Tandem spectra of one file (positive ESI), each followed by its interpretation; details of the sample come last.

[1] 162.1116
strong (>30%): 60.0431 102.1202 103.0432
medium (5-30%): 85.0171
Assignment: Tentative composition C7H16NO3+. A better scan would help confirm this. Some main peaks are unassigned, so the spectrum may be mixed. Eluted at 2.1 min.

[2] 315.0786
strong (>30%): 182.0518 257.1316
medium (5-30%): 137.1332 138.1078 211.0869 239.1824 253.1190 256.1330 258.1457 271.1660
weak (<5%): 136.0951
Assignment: Ion formula C10H16N2NaO8+; adduct and structure open. A better scan would help confirm this. Some main peaks are unassigned, so the spectrum may be mixed. Eluted at 2.0 min.

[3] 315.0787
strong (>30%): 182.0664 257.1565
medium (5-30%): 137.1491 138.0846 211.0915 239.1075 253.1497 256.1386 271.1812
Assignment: Tentative composition C10H16N2NaO8+. A better scan would help confirm this. Some main peaks are unassigned, so the spectrum may be mixed. Eluted at 2.2 min.

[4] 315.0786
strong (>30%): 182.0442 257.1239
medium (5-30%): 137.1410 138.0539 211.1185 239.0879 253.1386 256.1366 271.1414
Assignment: Tentative composition C10H16N2NaO8+. A better scan would help confirm this. Some main peaks are unassigned, so the spectrum may be mixed. Eluted at 2.1 min.

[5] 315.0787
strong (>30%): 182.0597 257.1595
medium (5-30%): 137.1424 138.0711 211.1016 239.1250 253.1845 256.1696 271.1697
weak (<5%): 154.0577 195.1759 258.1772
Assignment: Tentative composition C10H16N2NaO8+. A better scan would help confirm this. Some main peaks are unassigned, so the spectrum may be mixed. Eluted at 2.0 min.

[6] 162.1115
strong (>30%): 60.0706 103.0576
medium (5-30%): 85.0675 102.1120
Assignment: Tentative composition C7H16NO3+. A better scan would help confirm this. Some main peaks are unassigned, so the spectrum may be mixed. Eluted at 2.1 min.

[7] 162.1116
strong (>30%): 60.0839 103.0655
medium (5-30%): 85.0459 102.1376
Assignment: Tentative composition C7H16NO3+. A better scan would help confirm this. Some main peaks are unassigned, so the spectrum may be mixed. Eluted at 2.0 min.

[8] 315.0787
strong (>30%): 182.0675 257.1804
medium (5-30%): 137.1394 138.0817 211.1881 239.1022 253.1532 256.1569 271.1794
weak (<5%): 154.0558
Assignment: Tentative composition C10H16N2NaO8+. A better scan would help confirm this. Some main peaks are unassigned, so the spectrum may be mixed. Eluted at 2.3 min.

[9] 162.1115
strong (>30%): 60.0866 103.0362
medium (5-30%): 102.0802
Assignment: Tentative composition C7H16NO3+. A better scan would help confirm this. Some main peaks are unassigned, so the spectrum may be mixed. Eluted at 2.1 min.

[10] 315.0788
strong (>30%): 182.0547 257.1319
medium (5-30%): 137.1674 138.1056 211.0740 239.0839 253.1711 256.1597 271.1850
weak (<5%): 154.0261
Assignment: Tentative composition C10H16N2NaO8+. A better scan would help confirm this. Some main peaks are unassigned, so the spectrum may be mixed. Eluted at 2.3 min.

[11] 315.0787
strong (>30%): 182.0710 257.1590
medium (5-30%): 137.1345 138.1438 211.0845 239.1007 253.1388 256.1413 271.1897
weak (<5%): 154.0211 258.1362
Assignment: Tentative composition C10H16N2NaO8+. A better scan would help confirm this. Some main peaks are unassigned, so the spectrum may be mixed. Eluted at 2.1 min.

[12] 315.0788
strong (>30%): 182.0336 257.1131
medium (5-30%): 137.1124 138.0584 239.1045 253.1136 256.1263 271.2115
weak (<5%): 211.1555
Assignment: Tentative composition C10H16N2NaO8+. A better scan would help confirm this. Some main peaks are unassigned, so the spectrum may be mixed. Eluted at 2.2 min.

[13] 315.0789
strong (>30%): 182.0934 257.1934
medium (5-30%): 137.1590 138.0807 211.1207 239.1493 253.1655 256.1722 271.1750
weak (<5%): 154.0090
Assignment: Tentative composition C10H16N2NaO8+. A better scan would help confirm this. Some main peaks are unassigned, so the spectrum may be mixed. Eluted at 2.2 min.

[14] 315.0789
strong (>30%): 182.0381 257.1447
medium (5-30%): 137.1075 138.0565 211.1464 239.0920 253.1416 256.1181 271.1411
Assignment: Tentative composition C10H16N2NaO8+. A better scan would help confirm this. Some main peaks are unassigned, so the spectrum may be mixed. Eluted at 2.2 min.

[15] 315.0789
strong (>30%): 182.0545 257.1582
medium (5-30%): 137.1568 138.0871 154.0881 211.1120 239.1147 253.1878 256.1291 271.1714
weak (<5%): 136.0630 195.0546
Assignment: Ion formula C10H16N2NaO8+; adduct and structure open. A better scan would help confirm this. Some main peaks are unassigned, so the spectrum may be mixed. Eluted at 2.3 min.

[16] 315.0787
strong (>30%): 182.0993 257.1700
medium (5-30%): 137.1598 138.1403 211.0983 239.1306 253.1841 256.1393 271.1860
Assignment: Tentative composition C10H16N2NaO8+. A better scan would help confirm this. Some main peaks are unassigned, so the spectrum may be mixed. Eluted at 2.1 min.

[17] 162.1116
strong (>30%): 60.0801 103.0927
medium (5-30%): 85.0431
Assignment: Tentative composition C7H16NO3+. A better scan would help confirm this. Estimated probability 0.83. Eluted at 2.1 min.
Peak assignments: 60.0801: C3H10N+ (loss of C4H6O3)

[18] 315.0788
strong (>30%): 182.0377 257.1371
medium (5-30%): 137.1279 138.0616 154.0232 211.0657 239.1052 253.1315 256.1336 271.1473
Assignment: Tentative composition C10H16N2NaO8+. A better scan would help confirm this. Some main peaks are unassigned, so the spectrum may be mixed. Eluted at 2.2 min.

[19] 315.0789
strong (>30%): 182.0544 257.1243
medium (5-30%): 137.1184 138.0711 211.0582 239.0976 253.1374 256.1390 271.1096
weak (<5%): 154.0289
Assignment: Tentative composition C10H16N2NaO8+. A better scan would help confirm this. Some main peaks are unassigned, so the spectrum may be mixed. Eluted at 2.2 min.

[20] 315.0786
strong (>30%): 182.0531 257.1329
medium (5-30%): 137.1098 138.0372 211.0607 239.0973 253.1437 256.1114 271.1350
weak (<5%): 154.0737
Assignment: Tentative composition C10H16N2NaO8+. A better scan would help confirm this. Some main peaks are unassigned, so the spectrum may be mixed. Eluted at 2.1 min.

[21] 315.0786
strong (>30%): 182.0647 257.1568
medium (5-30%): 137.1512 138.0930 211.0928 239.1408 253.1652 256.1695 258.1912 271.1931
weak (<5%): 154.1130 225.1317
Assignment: Tentative composition C10H16N2NaO8+. A better scan would help confirm this. Some main peaks are unassigned, so the spectrum may be mixed. Eluted at 2.0 min.

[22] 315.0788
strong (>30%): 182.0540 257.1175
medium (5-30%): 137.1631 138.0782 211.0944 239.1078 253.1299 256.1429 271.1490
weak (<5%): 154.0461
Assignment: Tentative composition C10H16N2NaO8+. A better scan would help confirm this. Some main peaks are unassigned, so the spectrum may be mixed. Eluted at 2.2 min.

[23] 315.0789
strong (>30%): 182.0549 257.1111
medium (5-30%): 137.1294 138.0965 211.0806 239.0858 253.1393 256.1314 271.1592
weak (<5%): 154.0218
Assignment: Tentative composition C10H16N2NaO8+. A better scan would help confirm this. Some main peaks are unassigned, so the spectrum may be mixed. Eluted at 2.2 min.

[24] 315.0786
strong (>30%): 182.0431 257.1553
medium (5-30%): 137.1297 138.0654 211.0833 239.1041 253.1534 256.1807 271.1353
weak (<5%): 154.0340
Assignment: Tentative composition C10H16N2NaO8+. A better scan would help confirm this. Some main peaks are unassigned, so the spectrum may be mixed. Eluted at 2.1 min.

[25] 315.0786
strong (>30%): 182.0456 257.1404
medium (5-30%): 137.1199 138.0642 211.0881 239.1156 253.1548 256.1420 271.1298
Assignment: Tentative composition C10H16N2NaO8+. A better scan would help confirm this. Some main peaks are unassigned, so the spectrum may be mixed. Eluted at 2.1 min.

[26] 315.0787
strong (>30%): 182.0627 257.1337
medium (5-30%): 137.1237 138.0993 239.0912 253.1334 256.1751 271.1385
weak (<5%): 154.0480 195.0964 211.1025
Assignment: Tentative composition C10H16N2NaO8+. A better scan would help confirm this. Some main peaks are unassigned, so the spectrum may be mixed. Eluted at 2.3 min.

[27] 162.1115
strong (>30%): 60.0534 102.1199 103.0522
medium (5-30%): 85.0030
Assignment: Tentative composition C7H16NO3+. A better scan would help confirm this. Some main peaks are unassigned, so the spectrum may be mixed. Eluted at 2.1 min.

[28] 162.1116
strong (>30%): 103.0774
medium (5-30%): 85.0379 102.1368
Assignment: Tentative composition C7H16NO3+. A better scan would help confirm this. Some main peaks are unassigned, so the spectrum may be mixed. Eluted at 2.0 min.

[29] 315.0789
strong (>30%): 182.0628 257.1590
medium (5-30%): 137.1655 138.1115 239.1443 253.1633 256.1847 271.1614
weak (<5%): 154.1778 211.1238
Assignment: Tentative composition C10H16N2NaO8+. A better scan would help confirm this. Some main peaks are unassigned, so the spectrum may be mixed. Eluted at 2.3 min.

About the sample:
Species: Homo sapiens
MS platform: LTQ Orbitrap Velos (Thermo Scientific)
Study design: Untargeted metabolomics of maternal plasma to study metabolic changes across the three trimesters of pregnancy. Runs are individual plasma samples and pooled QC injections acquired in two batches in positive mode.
Material: maternal plasma
Dataset: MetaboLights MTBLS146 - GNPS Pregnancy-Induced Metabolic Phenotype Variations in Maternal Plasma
Keywords: Homo sapiens
Repository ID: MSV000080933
